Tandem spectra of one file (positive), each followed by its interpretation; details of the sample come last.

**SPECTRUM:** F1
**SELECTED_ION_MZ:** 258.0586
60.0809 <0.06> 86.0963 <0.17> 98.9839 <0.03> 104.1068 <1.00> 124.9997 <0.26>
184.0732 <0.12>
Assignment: Fragments with one fitting formula: 60.0809 C3H10N+. No confident formula. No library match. The spectrum may be mixed. Elutes at 514 s. CE 40.

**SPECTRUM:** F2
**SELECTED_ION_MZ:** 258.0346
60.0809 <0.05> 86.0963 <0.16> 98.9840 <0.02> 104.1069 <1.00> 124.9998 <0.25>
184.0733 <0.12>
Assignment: No confident formula. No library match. The spectrum may be mixed. Elutes at 515 s. CE 40.

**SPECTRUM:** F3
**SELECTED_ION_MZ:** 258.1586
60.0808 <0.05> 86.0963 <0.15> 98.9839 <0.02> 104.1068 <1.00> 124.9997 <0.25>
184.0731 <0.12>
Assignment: Fragments with one fitting formula: 104.1068 C5H14NO+, 86.0963 C5H12N+, 60.0808 C3H10N+. Possible markers: 104.1068 (choline). No confident formula. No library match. The spectrum may be mixed. Elutes at 515 s. CE 40.

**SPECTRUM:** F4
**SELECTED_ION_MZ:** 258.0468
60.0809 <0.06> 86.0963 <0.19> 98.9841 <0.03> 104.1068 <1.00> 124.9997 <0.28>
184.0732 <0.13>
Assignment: No confident formula. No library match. The spectrum may be mixed. Elutes at 515 s. CE 40.

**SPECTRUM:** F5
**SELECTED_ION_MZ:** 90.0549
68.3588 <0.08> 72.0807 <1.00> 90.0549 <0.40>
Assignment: The ion is C3H8NO2+. May be an in-source fragment. Elutes at 515 s. CE 40.

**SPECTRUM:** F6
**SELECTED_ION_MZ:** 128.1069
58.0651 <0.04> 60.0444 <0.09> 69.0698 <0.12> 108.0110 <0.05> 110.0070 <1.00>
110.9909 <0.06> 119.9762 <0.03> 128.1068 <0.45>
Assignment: Best ion formula, uncertain: C7H14NO+. The spectrum may be mixed. Elutes at 516 s. CE 40.

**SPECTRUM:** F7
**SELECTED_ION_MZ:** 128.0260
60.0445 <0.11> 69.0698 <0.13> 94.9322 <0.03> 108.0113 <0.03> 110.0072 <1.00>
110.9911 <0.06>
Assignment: No confident formula. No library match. The spectrum may be mixed. Elutes at 516 s. CE 40.

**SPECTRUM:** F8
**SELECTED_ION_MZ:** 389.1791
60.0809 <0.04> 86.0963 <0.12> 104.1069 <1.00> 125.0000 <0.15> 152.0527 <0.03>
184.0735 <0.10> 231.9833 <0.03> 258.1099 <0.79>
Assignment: Fragments with one fitting formula: 104.1069 C5H14NO+, 86.0963 C5H12N+. Possible markers: 104.1069 (choline). No confident formula. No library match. Elutes at 517 s. CE 40.

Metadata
Instrument: Thermo Q Exactive HF-X Orbitrap
Run type: pooled QC
Method: data-dependent MS/MS, positive mode
Run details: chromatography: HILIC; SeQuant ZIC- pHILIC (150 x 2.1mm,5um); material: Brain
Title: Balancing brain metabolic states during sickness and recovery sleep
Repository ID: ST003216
